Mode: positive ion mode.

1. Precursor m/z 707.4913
89.0584	14	C4H9O2+
236.1469	31
309.2776	71	C20H37O2+
311.2929	67	C20H39O2+
470.3411	31
474.3737	36
587.4106	100	C30H60NaO9+
588.4056	36
Best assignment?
Ion C35H72NaO12+, likely [M+Na]+ of C35H72O12; structure open. Another ion of the same compound would help confirm this. Confidence 0.89. Retention 11.6 min.

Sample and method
Source given for the study: environmental samples
MS platform: LTQ Orbitrap Elite
Study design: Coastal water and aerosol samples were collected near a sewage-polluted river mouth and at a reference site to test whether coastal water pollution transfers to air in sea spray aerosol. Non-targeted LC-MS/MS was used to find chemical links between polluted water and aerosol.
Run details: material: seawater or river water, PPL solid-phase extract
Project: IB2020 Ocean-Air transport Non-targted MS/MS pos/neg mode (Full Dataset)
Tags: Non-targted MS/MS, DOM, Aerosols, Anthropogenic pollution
